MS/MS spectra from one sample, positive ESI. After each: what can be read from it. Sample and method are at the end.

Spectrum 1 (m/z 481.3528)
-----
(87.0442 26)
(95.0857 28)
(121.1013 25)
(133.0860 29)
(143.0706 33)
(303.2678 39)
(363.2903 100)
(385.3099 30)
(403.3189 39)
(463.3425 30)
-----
Fragments with one fitting formula: 143.0706 C7H11O3+, 133.0860 C6H13O3+, 121.1013 C9H13+, 95.0857 C7H11+, 87.0442 C4H7O2+. Commonly read as 133.0860 (polyethylene glycol unit), though other structures fit. Observed at 11.4 min.

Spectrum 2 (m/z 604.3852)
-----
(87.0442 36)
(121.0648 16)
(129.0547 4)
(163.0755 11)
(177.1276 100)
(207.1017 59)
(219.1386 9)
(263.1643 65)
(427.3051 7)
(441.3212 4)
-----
Fragments with one fitting formula: 121.0648 C8H9O+, 87.0442 C4H7O2+. Observed at 11.5 min.

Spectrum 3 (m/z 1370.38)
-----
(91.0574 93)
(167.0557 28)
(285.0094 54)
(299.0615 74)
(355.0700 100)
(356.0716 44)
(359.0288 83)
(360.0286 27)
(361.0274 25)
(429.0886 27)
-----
Likely siloxane background ion. (p = 0.95). Observed at 12.0 min.

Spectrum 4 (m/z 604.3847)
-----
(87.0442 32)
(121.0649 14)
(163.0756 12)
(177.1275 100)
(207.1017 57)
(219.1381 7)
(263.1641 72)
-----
Fragments with one fitting formula: 121.0649 C8H9O+, 87.0442 C4H7O2+. Observed at 12.1 min.

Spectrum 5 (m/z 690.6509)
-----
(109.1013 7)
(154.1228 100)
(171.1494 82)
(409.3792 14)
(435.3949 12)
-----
Fragments with one fitting formula: 171.1494 C9H19N2O+, 154.1228 C9H16NO+, 109.1013 C8H13+. Observed at 12.2 min.

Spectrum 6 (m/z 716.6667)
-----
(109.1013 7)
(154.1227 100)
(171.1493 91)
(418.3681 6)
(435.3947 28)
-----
Fragments with one fitting formula: 171.1493 C9H19N2O+, 154.1227 C9H16NO+, 109.1013 C8H13+. Observed at 12.3 min.

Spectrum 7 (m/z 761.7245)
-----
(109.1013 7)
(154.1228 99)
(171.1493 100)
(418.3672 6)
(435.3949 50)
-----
Fragments with one fitting formula: 171.1493 C9H19N2O+, 154.1228 C9H16NO+, 109.1013 C8H13+. Observed at 12.3 min.

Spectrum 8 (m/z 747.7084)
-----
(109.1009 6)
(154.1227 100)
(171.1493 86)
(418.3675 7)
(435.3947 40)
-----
Fragments with one fitting formula: 171.1493 C9H19N2O+, 154.1227 C9H16NO+, 109.1009 C8H13+. Observed at 12.4 min.

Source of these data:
Source given for the study: environmental samples
MS platform: Q Exactive
Material: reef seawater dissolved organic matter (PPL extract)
Setting: coral reef, Moorea
Extract: solid-phase extraction (PPL)
Project: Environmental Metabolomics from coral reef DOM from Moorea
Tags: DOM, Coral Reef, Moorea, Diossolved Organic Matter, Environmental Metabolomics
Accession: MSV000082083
